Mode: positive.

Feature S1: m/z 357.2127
strong (>30%): 70.0659 [C4H8N+] 244.1299 [C10H18N3O4+] 340.1401
medium (5-30%): 86.0972 [C5H12N+] 130.0503 [C5H8NO3+] 147.0769 [C5H11N2O3+] 183.1498 [C10H19N2O+] 196.0973 [C10H14NO3+] 211.1447 [C11H19N2O2+] 227.1031 [C10H15N2O4+] 322.1303 339.1616
weak (<5%): 71.0693 72.0816 84.0815 115.0872 [C5H11N2O+] 228.1069 245.1337
Identity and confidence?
[M+H]+ of C16H28N4O5; a weak lead is Ile-Pro-Gln, CCC(C)C(N)C(=O)N1CCCC1C(=O)NC(CCC(N)=O)C(=O)O or something close to it. tR 5.6 min.

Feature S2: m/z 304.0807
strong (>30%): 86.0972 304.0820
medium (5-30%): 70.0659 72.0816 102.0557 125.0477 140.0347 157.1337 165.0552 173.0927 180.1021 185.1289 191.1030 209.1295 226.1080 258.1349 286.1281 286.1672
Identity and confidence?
Low-mass fragments fit 173.0927 C7H13N2O3+, 140.0347 C6H6NO3+, 102.0557 C4H8NO2+, 86.0972 C5H12N+, 72.0816 C4H10N+, 70.0659 C4H8N+. tR 5.7 min.

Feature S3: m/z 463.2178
strong (>30%): 70.0660 [C4H8N+] 90.0557 [C3H8NO2+] 166.0866 [C9H12NO2+] 181.0976 [C9H13N2O2+] 199.1078 [C9H15N2O3+] 209.0928 [C10H13N2O3+]
medium (5-30%): 72.0816 [C4H10N+] 84.0452 [C4H6NO+] 84.0813 [C5H10N+] 85.0289 [C4H5O2+] 86.0973 [C5H12N+] 89.0425 110.0718 [C5H8N3+] 120.0813 [C8H10N+] 126.0551 [C6H8NO2+] 192.0658 [C10H10NO3+] 445.1800 446.1659
Identity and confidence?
Ion C22H31N4O7+, likely [M+H]+ of C22H30N4O7; structure open. tR 5.6 min.

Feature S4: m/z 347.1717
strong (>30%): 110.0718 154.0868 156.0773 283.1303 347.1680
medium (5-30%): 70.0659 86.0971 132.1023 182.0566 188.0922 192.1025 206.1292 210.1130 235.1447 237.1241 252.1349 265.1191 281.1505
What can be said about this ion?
Low-mass fragments fit 156.0773 C6H10N3O2+, 154.0868 C8H12NO2+, 132.1023 C6H14NO2+, 110.0718 C5H8N3+, 86.0971 C5H12N+, 70.0659 C4H8N+. tR 5.7 min.

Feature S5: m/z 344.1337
strong (>30%): 70.0659 [C4H8N+] 183.1498
medium (5-30%): 72.0816 [C4H10N+] 86.0972 [C5H12N+] 116.0712 [C5H10NO2+] 154.0867 [C8H12NO2+] 173.0929 174.0959 182.0817 [C9H12NO3+] 194.0818 [C10H12NO3+] 211.1449 245.1131 247.1294 308.1143 [C15H18NO6+ (2 H2O lost)] 326.1241 [C15H20NO7+ (H2O lost)]
weak (<5%): 162.0766 [C6H12NO4+] 201.1242 280.1188 [C14H18NO5+ (CH2O2 + H2O lost)]
What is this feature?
Ion C15H22NO8+, likely [M+H]+ of C15H21NO8; structure open. Class: Carboxylic acids and derivatives. This scan alone may not settle the call. tR 5.6 min.
Ranked candidates for C15H21NO8 [M+H]+: N-(1-deoxy-fructopyranos-1-yl)-tyrosine betaine, O=C(O)C(Cc1ccc(O)cc1)NCC1(O)OCC(O)C(O)C1O, p=9%; N-Fructosyl tyrosine, O=C(O)C(Cc1ccc(O)cc1)NCC1(O)OC(CO)C(O)C1O, p=8%; O=CC(NC(Cc1ccc(O)cc1)C(=O)O)C(O)C(O)C(O)CO (in silico), p=7%; O=C(O)C(Cc1ccc(O)cc1)NCC(=O)C(O)C(O)C(O)CO, p=7%; O=C(O)C(Cc1ccc(O)cc1)NC1(CO)OC(CO)C(O)C1O, p=3%; none of these, p=66%

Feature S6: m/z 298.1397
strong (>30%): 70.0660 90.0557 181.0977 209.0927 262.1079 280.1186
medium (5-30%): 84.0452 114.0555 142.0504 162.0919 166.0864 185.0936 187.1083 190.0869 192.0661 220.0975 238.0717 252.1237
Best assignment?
Low-mass fragments fit 142.0504 C6H8NO3+, 114.0555 C5H8NO2+, 90.0557 C3H8NO2+, 84.0452 C4H6NO+, 70.0660 C4H8N+. tR 5.6 min.

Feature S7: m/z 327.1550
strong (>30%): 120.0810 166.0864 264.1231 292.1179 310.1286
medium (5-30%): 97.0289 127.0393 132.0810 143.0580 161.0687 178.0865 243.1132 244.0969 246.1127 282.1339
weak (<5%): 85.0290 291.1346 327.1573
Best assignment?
Ion C15H23N2O6+, likely [M+H]+ of C15H22N2O6; structure open. tR 5.6 min.

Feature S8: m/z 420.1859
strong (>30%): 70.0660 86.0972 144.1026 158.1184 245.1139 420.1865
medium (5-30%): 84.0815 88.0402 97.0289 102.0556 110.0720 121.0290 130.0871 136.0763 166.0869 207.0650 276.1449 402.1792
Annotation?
Low-mass fragments fit 158.1184 C8H16NO2+, 144.1026 C7H14NO2+, 136.0763 C8H10NO+, 130.0871 C6H12NO2+, 110.0720 C5H8N3+, 102.0556 C4H8NO2+, 97.0289 C5H5O2+, 86.0972 C5H12N+, 84.0815 C5H10N+. tR 5.7 min.

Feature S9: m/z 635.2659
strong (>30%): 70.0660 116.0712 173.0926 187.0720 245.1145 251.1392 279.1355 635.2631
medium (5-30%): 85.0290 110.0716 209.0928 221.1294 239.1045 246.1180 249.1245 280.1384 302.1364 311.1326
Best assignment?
Low-mass fragments fit 173.0926 C7H13N2O3+, 116.0712 C5H10NO2+, 110.0716 C5H8N3+, 85.0290 C4H5O2+. tR 5.6 min.

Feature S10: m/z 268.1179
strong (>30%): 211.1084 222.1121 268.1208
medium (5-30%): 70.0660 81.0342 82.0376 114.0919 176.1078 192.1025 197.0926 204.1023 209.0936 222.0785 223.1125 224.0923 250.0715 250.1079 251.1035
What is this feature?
Precursor loses H2O to 250.1079. Low-mass fragments fit 114.0919 C6H12NO+, 81.0342 C5H5O+, 70.0660 C4H8N+. tR 5.7 min.

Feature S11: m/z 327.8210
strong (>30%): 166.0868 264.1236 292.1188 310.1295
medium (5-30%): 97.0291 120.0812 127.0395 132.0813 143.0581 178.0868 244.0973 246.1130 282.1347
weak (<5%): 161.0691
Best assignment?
Low-mass fragments fit 127.0395 C6H7O3+, 120.0812 C8H10N+, 97.0291 C5H5O2+. tR 5.7 min.

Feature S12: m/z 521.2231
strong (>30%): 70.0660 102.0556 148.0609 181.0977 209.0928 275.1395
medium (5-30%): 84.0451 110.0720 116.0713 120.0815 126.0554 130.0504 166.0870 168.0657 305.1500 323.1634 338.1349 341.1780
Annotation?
Low-mass fragments fit 166.0870 C9H12NO2+, 148.0609 C5H10NO4+, 130.0504 C5H8NO3+, 126.0554 C6H8NO2+, 120.0815 C8H10N+, 116.0713 C5H10NO2+, 110.0720 C5H8N3+, 102.0556 C4H8NO2+, 84.0451 C4H6NO+. tR 5.7 min.

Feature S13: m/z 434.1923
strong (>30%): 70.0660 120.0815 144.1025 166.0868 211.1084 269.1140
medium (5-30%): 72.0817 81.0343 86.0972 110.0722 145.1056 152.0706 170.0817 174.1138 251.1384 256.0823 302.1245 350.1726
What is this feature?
Candidate ion formulas, none certain: C21H28N3O7+ (score 0.12, explains 76%). Low-mass fragments fit 174.1138 C8H16NO3+, 170.0817 C8H12NO3+, 144.1025 C7H14NO2+, 120.0815 C8H10N+, 110.0722 C5H8N3+, 86.0972 C5H12N+, 81.0343 C5H5O+. tR 5.6 min.

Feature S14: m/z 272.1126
strong (>30%): 86.0972 [C5H12N+] 116.0712 [C5H10NO2+] 130.0867 [C6H12NO2+] 141.0186 [C6H5O4+] 173.0926 194.0819 [C10H12NO3+ (C2H6O3 lost)] 254.1028 [C12H16NO5+ (H2O lost)] 255.1344 272.1143 [C12H18NO6+ (precursor)]
medium (5-30%): 70.0660 [C4H8N+] 72.0816 [C4H10N+] 98.0608 [C5H8NO+] 123.0923 127.0868 132.1024 [C6H14NO2+] 155.0820 212.0924 [C10H14NO4+ (C2H4O2 lost)] 237.1242
Annotation?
Composition C12H18NO6+; not identified further. tR 5.6 min.

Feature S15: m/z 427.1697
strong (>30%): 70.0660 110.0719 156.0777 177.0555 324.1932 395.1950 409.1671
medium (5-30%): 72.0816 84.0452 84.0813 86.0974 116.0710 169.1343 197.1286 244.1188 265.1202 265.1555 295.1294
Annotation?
Precursor loses C5H8O4 to 295.1294. Low-mass fragments fit 169.1343 C9H17N2O+, 156.0777 C6H10N3O2+, 116.0710 C5H10NO2+, 110.0719 C5H8N3+, 84.0813 C5H10N+, 84.0452 C4H6NO+. tR 5.6 min.

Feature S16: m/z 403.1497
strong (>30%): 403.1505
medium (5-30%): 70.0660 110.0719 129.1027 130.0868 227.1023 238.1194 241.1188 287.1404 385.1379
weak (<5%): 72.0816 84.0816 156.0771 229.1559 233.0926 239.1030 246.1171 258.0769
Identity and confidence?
Low-mass fragments fit 156.0771 C6H10N3O2+, 130.0868 C6H12NO2+, 129.1027 C6H13N2O+, 110.0719 C5H8N3+, 84.0816 C5H10N+. tR 5.6 min.

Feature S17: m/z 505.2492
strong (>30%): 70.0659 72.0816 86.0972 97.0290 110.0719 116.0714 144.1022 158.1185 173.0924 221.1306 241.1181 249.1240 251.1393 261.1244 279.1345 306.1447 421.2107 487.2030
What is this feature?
Low-mass fragments fit 173.0924 C7H13N2O3+, 158.1185 C8H16NO2+, 144.1022 C7H14NO2+, 116.0714 C5H10NO2+, 110.0719 C5H8N3+, 97.0290 C5H5O2+, 86.0972 C5H12N+, 72.0816 C4H10N+, 70.0659 C4H8N+. tR 5.7 min.

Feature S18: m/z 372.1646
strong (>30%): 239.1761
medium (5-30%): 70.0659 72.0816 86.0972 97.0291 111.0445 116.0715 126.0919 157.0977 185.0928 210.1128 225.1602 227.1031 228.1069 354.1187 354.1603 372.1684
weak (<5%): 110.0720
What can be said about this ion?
Precursor loses C6H10O5 to 210.1128. Low-mass fragments fit 157.0977 C7H13N2O2+, 126.0919 C7H12NO+, 116.0715 C5H10NO2+, 111.0445 C6H7O2+, 97.0291 C5H5O2+, 86.0972 C5H12N+, 70.0659 C4H8N+. tR 5.7 min.

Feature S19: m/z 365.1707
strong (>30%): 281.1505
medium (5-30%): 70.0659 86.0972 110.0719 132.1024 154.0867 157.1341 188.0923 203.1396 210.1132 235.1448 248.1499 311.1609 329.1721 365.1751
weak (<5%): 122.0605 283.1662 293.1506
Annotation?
Candidate ion formulas, none certain: C18H25N2O6+ (score 0.70, explains 97%). The first would be C18H24N2O6 as [M+H]+. If C18H25N2O6+: peaks explained: 311.1609 C15H23N2O5+, 293.1506 C15H21N2O4+, 283.1662 C14H23N2O4+, 281.1505 C14H21N2O4+, 235.1448 C13H19N2O2+, 210.1132 C11H16NO3+, 203.1396 C9H19N2O3+, 188.0923 C8H14NO4+, 157.1341 C8H17N2O+, 154.0867 C8H12NO2+, 132.1024 C6H14NO2+, 122.0605 C7H8NO+, 86.0972 C5H12N+, 70.0659 C4H8N+. tR 5.7 min.

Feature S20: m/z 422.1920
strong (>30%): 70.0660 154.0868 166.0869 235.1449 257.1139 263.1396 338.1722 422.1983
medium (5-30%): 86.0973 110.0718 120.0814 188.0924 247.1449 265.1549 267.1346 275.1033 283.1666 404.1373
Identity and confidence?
Candidate ion formulas, none certain: C20H28N3O7+ (score 0.59, explains 91%). The first would be C20H27N3O7 as [M+H]+. If C20H28N3O7+: main product ions: 338.1722 C16H24N3O5+, 283.1666 C14H23N2O4+, 275.1033 C14H15N2O4+, 267.1346 C13H19N2O4+, 265.1549 C14H21N2O3+, 263.1396 C14H19N2O3+, 257.1139 C11H17N2O5+, 247.1449 C14H19N2O2+, 235.1449 C13H19N2O2+, 188.0924 C8H14NO4+, 166.0869 C9H12NO2+, 154.0868 C8H12NO2+, 120.0814 C8H10N+, 110.0718 C5H8N3+, 86.0973 C5H12N+, 70.0660 C4H8N+. tR 5.6 min.

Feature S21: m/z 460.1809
strong (>30%): 120.0813 [C8H10N+] 166.0869 [C9H12NO2+] 173.0928
medium (5-30%): 70.0660 [C4H8N+] 72.0816 [C4H10N+] 74.0609 [C3H8NO+] 84.0453 [C4H6NO+] 86.0972 [C5H12N+] 97.0292 [C5H5O2+] 153.1027 169.0984 181.0980 256.1303 274.1415 310.1315 442.1702 442.2295 460.1743
Annotation?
Best ion formula, uncertain: C20H30NO11+. tR 5.7 min.

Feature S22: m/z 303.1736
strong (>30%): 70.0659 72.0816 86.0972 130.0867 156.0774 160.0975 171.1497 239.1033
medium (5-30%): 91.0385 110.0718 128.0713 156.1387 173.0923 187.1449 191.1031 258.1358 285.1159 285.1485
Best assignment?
Low-mass fragments fit 173.0923 C7H13N2O3+, 171.1497 C9H19N2O+, 160.0975 C7H14NO3+, 156.1387 C9H18NO+, 130.0867 C6H12NO2+, 128.0713 C6H10NO2+, 86.0972 C5H12N+, 72.0816 C4H10N+, 70.0659 C4H8N+. tR 5.7 min.

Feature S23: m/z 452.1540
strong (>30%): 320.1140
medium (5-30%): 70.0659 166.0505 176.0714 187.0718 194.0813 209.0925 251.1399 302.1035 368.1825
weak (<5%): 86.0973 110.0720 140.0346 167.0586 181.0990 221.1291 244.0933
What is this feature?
Precursor loses C5H8O4 to 320.1140. Low-mass fragments fit 70.0659 C4H8N+. tR 5.7 min.

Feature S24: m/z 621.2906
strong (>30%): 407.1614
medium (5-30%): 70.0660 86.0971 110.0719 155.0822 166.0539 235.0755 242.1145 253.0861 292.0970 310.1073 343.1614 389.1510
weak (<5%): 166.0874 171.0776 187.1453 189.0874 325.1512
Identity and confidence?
Low-mass fragments fit 155.0822 C7H11N2O2+, 110.0719 C5H8N3+, 86.0971 C5H12N+. tR 5.7 min.

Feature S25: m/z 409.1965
strong (>30%): 409.2009 [C20H29N2O7+ (precursor)]
medium (5-30%): 105.0706 [C8H9+] 319.1664 [C17H23N2O4+ (C3H6O3 lost)]
weak (<5%): 70.0660 [C4H8N+] 72.0817 [C4H10N+] 81.0342 [C5H5O+] 84.0817 [C5H10N+] 86.0971 [C5H12N+] 110.0721 129.1028 [C6H13N2O+] 181.0975 [C9H13N2O2+] 208.0609 [C10H10NO4+] 230.1022 235.1454 [C13H19N2O2+] 283.1660 [C14H23N2O4+] 325.1395 373.1740 391.1900
What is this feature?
Best ion formula, uncertain: C20H29N2O7+. tR 5.7 min.

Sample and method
Source given for the study: cereal vinegar sediment (food)
Mass spectrometer: Q Exactive HF-X
Study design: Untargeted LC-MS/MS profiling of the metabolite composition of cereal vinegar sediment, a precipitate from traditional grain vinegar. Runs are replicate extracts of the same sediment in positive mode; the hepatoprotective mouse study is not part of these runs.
Extract: 80% methanol
Method: positive mode, HSS T3, Q Exactive HF-X
Material: cereal vinegar sediment
Study: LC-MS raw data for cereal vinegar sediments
